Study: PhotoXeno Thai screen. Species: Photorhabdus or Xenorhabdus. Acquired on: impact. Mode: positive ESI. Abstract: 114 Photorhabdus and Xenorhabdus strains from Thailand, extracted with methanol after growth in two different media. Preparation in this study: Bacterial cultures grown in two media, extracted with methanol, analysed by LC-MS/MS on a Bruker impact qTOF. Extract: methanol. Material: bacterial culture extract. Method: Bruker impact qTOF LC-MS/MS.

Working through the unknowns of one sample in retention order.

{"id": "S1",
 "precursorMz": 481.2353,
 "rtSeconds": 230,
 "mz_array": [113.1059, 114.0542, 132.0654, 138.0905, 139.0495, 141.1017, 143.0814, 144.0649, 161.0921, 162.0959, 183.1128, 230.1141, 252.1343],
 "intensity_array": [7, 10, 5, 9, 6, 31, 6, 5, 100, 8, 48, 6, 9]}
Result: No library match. Formula candidates: C20H37N2O11+ (score 0.10, explains 90%). Small ions: 113.1059 C6H13N2+.

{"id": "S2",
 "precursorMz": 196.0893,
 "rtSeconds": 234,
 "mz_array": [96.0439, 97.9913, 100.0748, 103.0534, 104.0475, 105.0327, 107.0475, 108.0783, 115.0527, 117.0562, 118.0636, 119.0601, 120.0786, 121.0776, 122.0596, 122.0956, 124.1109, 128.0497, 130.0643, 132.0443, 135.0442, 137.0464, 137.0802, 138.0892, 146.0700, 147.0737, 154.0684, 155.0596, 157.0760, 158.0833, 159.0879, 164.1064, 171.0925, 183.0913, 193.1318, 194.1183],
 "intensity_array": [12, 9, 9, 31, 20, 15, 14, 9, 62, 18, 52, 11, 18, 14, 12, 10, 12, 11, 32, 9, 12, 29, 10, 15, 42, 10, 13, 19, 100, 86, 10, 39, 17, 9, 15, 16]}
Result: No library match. Formula candidates: C11H15ClN+ (score 0.17, explains 56%).

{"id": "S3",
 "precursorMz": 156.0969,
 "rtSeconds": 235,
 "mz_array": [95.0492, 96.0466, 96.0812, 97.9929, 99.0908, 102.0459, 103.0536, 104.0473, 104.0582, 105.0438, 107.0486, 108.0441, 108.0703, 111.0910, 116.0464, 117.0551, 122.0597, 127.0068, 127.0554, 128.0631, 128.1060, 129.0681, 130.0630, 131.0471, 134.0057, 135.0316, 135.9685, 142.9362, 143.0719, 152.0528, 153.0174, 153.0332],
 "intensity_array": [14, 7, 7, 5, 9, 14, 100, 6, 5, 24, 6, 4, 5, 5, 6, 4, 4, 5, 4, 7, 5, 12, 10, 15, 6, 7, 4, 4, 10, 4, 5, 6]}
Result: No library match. No formula scored well.

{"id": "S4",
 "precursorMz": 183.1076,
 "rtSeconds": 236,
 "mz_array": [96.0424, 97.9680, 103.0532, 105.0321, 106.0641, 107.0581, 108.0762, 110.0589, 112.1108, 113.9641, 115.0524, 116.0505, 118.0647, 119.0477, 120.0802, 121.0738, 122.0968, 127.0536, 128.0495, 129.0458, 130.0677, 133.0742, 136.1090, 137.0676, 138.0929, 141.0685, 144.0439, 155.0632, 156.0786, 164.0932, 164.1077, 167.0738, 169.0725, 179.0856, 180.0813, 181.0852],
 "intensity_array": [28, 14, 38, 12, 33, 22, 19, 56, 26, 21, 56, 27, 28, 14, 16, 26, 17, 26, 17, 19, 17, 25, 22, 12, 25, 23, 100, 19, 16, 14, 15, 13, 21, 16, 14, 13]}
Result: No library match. No formula scored well. Precursor loses C2H6O to 137.0676, C2H5NO2 to 108.0762. Small ions: 122.0968 C8H12N+, 112.1108 C7H14N+.

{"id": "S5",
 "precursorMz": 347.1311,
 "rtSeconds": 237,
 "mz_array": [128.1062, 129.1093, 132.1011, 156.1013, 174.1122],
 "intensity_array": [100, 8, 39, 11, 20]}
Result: Ion formula probably C16H19N4O5+. A better scan would help confirm this. Estimated probability 0.57.
Peaks:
156.1013 C8H14NO2+ (loss of C8H5N3O3)
132.1011 C6H14NO2+
128.1062 C7H14NO+
Structure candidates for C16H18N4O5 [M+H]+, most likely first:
CC1OC(c2cccc(O)c2O)=NC1C(=O)N(O)CCc1c[nH]cn1: 16%
OPV, CC1ON(CCc2cnc[nH]2)C(=O)C1NC(=O)c1cccc(O)c1O: 12%
something else: 72%

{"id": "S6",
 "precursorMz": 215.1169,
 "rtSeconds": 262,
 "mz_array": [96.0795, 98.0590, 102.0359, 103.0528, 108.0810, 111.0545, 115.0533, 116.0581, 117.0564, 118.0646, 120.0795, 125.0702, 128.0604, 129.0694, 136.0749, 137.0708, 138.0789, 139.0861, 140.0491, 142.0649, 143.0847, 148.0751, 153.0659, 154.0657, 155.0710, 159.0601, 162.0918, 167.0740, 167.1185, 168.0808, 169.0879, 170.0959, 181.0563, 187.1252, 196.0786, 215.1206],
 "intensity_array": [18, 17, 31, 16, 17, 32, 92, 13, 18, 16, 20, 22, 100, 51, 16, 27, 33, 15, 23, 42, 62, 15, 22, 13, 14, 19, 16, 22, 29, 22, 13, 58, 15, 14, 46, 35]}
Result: Ion formula probably C13H15N2O+. Estimated probability 0.82.
Peaks:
170.0959 C12H12N+ (loss of CH3NO)
168.0808 C12H10N+ (loss of CH5NO)
162.0918 C10H12NO+ (loss of C3H3N)
154.0657 C11H8N+ (loss of C2H7NO)
148.0751 C9H10NO+ (loss of C4H5N)
143.0847 C11H11+ (loss of C2H4N2O)
142.0649 C10H8N+ (loss of C3H7NO)
140.0491 C10H6N+ (loss of C3H9NO)
139.0861 C7H11N2O+ (loss of C6H4)
137.0708 C7H9N2O+ (loss of C6H6)
136.0749 C8H10NO+ (loss of C5H5N)
129.0694 C10H9+ (loss of C3H6N2O)
125.0702 C6H9N2O+ (loss of C7H6)
118.0646 C8H8N+ (loss of C5H7NO)
115.0533 C9H7+ (loss of C4H8N2O)
111.0545 C5H7N2O+ (loss of C8H8)
108.0810 C7H10N+ (loss of C6H5NO)
103.0528 C8H7+ (loss of C5H8N2O)
98.0590 C5H8NO+ (loss of C8H7N)
96.0795 C6H10N+ (loss of C7H5NO)

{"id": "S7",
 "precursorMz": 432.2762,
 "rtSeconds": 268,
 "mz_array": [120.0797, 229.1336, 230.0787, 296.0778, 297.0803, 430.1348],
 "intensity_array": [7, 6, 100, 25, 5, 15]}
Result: Ion formula probably C18H42NO10+. A better scan would help confirm this.

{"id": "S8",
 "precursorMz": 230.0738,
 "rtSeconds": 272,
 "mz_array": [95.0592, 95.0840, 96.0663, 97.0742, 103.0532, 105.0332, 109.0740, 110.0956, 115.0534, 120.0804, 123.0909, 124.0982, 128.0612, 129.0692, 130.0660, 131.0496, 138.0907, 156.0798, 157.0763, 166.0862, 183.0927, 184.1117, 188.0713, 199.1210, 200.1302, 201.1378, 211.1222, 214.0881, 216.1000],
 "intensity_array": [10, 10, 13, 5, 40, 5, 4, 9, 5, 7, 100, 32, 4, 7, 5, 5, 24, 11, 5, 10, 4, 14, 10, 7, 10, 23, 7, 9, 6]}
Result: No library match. Formula candidates: C12H12N3S+ (score 0.50, explains 56%). The first would be C12H11N3S as [M+H]+. Under C12H12N3S+: assigned ions: 183.0927 C12H11N2+, 157.0763 C10H9N2+, 156.0798 C11H10N+, 129.0692 C10H9+, 115.0534 C9H7+, 109.0740 C6H9N2+, 103.0532 C8H7+, 95.0592 C5H7N2+.

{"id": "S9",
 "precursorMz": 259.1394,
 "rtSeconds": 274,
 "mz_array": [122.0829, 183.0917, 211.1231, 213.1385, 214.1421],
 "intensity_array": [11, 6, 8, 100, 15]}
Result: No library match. Formula candidates: C15H19N2O2+ (score 0.16, explains 92%).

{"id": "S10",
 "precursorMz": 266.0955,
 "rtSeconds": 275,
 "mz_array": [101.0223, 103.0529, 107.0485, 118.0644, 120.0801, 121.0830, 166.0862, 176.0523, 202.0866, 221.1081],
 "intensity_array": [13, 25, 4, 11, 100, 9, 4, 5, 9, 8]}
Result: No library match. Formula candidates: C12H16N3O2S+ (score 0.14, explains 92%).

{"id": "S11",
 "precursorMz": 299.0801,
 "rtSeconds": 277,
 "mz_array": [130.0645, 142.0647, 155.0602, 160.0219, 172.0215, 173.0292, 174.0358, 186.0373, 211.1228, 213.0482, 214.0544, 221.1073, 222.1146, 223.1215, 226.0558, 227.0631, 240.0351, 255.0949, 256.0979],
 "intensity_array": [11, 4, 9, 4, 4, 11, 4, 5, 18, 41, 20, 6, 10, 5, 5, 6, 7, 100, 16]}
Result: Ion formula probably C16H15N2O2S+. Estimated probability 0.72.
Peaks:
255.0949 C15H15N2S+ (loss of CO2)
227.0631 C13H11N2S+ (loss of C3H4O2)
223.1215 C15H15N2+ (loss of CO2S)
221.1073 C15H13N2+ (loss of CH2O2S)
213.0482 C12H9N2S+ (loss of C4H6O2)
211.1228 C14H15N2+ (loss of C2O2S)
186.0373 C11H8NS+ (loss of C5H7NO2)
174.0358 C10H8NS+ (loss of C6H7NO2)
172.0215 C10H6NS+ (loss of C6H9NO2)
160.0219 C9H6NS+ (loss of C7H9NO2)
155.0602 C10H7N2+ (loss of C6H8O2S)
142.0647 C10H8N+ (loss of C6H7NO2S)
130.0645 C9H8N+ (loss of C7H7NO2S)

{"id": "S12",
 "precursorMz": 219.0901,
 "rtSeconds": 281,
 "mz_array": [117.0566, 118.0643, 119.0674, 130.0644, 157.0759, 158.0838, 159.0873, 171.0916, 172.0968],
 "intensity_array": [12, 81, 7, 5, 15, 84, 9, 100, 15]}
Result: Ion formula probably C15H11N2+.

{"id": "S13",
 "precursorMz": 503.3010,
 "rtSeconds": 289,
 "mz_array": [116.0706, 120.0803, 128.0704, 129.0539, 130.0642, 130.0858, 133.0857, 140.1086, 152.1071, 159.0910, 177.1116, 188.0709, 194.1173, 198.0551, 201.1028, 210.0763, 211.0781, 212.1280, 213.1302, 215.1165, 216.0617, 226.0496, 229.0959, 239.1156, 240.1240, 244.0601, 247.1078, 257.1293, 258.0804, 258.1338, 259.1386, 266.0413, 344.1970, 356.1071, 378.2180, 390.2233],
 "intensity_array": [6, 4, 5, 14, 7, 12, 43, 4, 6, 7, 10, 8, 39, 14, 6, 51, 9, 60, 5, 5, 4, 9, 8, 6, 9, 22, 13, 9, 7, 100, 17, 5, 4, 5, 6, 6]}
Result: Ion formula C22H47O12+; adduct and structure open. A better scan would help confirm this. Some main peaks are unassigned, so the spectrum may be mixed.

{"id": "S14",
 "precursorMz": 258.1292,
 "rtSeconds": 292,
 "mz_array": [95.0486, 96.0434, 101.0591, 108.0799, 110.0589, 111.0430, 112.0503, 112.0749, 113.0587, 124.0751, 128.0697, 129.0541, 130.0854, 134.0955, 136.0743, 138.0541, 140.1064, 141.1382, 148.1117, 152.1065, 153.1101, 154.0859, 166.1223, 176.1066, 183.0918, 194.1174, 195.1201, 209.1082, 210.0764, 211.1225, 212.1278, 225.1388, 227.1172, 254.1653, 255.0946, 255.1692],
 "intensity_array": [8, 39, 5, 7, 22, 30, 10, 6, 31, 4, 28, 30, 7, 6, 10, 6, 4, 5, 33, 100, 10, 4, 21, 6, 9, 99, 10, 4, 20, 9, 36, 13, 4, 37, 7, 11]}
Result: C12H20NO5+; most likely C12H19NO5 as [M+H]+. No structure assigned. Estimated probability 0.72.
Peaks:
212.1278 C11H18NO3+ (loss of CH2O2)
210.0764 C10H12NO4+ (loss of C2H8O)
194.1174 C11H16NO2+ (loss of CH2O2 + H2O)
176.1066 C11H14NO+ (loss of CH6O4)
166.1223 C10H16NO+ (loss of C2H4O4)
154.0859 C8H12NO2+ (loss of C4H8O3)
152.1065 C9H14NO+ (loss of C3H6O4)
148.1117 C10H14N+ (loss of C2H6O5)
140.1064 C8H14NO+ (loss of C4H6O4)
138.0541 C7H8NO2+ (loss of C5H12O3)
136.0743 C8H10NO+ (loss of C4H10O4)
134.0955 C9H12N+ (loss of C3H8O5)
130.0854 C6H12NO2+ (loss of C6H8O3)
129.0541 C6H9O3+ (loss of C6H11NO2)
128.0697 C6H10NO2+ (loss of C6H10O3)
124.0751 C7H10NO+ (loss of C5H10O4)
113.0587 C6H9O2+ (loss of C6H11NO3)
112.0749 C6H10NO+ (loss of C6H10O4)
111.0430 C6H7O2+ (loss of C6H13NO3)
110.0589 C6H8NO+ (loss of C6H12O4)
108.0799 C7H10N+ (loss of C5H10O5)
101.0591 C5H9O2+ (loss of C7H11NO3)
96.0434 C5H6NO+ (loss of C7H14O4)
95.0486 C6H7O+ (loss of C6H13NO4)

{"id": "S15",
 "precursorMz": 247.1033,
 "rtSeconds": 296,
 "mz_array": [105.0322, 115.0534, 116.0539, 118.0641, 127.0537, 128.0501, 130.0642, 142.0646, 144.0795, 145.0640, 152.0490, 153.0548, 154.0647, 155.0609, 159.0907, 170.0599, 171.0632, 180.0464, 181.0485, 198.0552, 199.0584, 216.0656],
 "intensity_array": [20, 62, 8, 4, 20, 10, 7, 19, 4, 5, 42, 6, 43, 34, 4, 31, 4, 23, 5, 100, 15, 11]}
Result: Likely calcium adduct ion: CaC10H23O2S+. Estimated probability 0.58.

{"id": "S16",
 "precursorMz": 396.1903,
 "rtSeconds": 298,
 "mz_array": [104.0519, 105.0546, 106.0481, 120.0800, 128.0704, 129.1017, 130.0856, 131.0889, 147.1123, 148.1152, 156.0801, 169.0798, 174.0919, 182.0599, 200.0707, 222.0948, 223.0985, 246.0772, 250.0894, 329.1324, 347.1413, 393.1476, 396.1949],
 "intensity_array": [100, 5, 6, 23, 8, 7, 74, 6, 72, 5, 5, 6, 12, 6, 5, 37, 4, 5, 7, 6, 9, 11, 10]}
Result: C19H30N3O4S+; most likely C19H29N3O4S as [M+H]+. No structure assigned. Estimated probability 0.78.
Peaks:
396.1949 C19H30N3O4S+ (precursor)
347.1413 C18H23N2O3S+ (loss of CH7NO)
329.1324 C18H21N2O2S+ (loss of CH9NO2)
250.0894 C13H16NO2S+ (loss of C6H14N2O2)
222.0948 C12H16NOS+ (loss of C7H14N2O3)
169.0798 C8H13N2S+
156.0801 C11H10N+
147.1123 C6H15N2O2+
130.0856 C6H12NO2+
129.1017 C6H13N2O+
128.0704 C6H10NO2+
106.0481 C3H8NO3+
104.0519 C4H10NS+
